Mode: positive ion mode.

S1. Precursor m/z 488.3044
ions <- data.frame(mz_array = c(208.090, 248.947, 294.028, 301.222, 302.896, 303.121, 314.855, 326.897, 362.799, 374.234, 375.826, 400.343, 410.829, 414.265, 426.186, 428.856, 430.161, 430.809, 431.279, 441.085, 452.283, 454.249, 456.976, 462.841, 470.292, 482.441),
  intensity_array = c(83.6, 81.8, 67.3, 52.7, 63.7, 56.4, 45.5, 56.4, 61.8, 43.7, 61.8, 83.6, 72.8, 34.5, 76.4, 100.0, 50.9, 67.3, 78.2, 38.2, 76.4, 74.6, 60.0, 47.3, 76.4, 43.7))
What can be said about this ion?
Tentative composition C26H43NNaO6+. Another ion of the same compound would help confirm this. Some main peaks are unassigned, so the spectrum may be mixed. It comes off at 268 s.

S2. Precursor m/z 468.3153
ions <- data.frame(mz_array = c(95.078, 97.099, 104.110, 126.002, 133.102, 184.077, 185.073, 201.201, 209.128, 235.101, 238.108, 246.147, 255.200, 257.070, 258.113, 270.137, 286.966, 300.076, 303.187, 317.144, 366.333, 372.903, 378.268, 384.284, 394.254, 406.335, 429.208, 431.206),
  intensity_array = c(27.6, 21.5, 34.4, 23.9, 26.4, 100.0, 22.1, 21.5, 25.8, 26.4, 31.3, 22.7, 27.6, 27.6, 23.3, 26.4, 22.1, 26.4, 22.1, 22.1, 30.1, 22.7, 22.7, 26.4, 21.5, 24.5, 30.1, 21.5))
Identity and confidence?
Tentative composition C22H47NO7P+. This scan alone may not settle the call. It comes off at 368 s.

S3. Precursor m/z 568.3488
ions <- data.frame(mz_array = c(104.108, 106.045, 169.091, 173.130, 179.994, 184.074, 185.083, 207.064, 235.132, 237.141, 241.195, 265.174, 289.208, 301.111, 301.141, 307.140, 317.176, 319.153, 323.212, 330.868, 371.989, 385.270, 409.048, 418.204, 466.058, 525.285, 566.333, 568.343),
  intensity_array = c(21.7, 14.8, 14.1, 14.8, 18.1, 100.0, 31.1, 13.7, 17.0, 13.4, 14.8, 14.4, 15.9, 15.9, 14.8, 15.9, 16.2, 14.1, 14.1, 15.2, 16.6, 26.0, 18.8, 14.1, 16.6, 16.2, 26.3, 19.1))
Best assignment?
A weak lead: LPC 22:6, C30H50NO7P, [M+H]+. This scan alone may not settle the call. (p = 0.55). It comes off at 377 s.
Peak formulas, by exact mass: m/z 104.108 C5H14NO+ | m/z 207.064 C11H11O4+ | m/z 235.132 C14H19O3+ | m/z 241.195 C18H25+ | m/z 418.204 C19H33NO7P+ | m/z 568.343 C30H51NO7P+ precursor

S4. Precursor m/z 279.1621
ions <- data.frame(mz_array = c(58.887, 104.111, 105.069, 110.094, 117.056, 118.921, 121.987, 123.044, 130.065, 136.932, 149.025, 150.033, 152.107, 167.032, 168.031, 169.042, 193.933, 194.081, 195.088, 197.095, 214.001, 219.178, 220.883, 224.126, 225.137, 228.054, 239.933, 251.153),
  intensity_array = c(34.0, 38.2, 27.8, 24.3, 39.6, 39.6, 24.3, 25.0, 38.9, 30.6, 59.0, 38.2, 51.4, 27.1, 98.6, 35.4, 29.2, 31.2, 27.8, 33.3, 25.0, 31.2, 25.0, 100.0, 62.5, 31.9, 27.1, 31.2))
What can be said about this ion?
Tentative composition C16H23O4+. This scan alone may not settle the call. Some main peaks are unassigned, so the spectrum may be mixed. It comes off at 395 s.

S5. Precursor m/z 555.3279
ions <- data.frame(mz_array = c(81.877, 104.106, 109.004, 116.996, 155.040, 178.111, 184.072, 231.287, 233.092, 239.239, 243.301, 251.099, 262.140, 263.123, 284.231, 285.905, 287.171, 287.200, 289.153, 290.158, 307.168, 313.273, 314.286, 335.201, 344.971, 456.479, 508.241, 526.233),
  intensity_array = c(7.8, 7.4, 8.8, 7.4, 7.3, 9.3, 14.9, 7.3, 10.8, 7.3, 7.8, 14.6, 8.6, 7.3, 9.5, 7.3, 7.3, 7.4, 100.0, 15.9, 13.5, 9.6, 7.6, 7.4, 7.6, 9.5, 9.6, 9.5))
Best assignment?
Ion formula C24H54NaO8P2+; adduct and structure open. This scan alone may not settle the call. (p = 0.96). It comes off at 396 s.
Ranked candidates for C12H27O4P [2M+Na]+: Tributyl phosphate, CCCCOP(=O)(OCCCC)OCCCC 30% | Triisobutyl phosphate, CC(C)COP(=O)(OCC(C)C)OCC(C)C 6% | something else 64%
Peak formulas, by exact mass: m/z 239.239 C16H31O+ | m/z 313.273 C19H37O3+ | m/z 335.201 C16H32O5P+

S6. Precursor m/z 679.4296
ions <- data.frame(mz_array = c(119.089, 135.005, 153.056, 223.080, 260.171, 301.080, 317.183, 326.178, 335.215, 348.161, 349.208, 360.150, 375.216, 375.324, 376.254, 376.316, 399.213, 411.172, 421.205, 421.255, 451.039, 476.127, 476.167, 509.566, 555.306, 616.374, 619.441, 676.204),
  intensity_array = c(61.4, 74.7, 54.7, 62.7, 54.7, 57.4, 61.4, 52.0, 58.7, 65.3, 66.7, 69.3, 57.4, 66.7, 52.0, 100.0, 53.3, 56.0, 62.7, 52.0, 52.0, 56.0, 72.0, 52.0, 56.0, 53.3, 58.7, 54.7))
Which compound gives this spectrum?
Tentative composition C39H60NaO8+. Another ion of the same compound would help confirm this. It comes off at 489 s.

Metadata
Listed for the study as a whole: Acropora, Porites
Instrument: maXis
Preparation in this study: Tissue discs extracted in 70% methanol/30% water; Bruker maXis qTOF, water-acetonitrile gradient with 0.1% formic acid, 0.5 ml/min, positive mode data-dependent MS/MS.
Study design: Coral holobionts on remote reef islands were sampled along transects across the interface with competing algae or other corals. Samples A to E run from coral, through the interaction zone, into the competitor. The study tests how self versus non-self interactions change the coral metabolome.
Sample metadata: setting: Flint island; material: coral or algae tissue disc; extract: 70% methanol; transect sample: B; method: maXis qTOF positive mode
Project: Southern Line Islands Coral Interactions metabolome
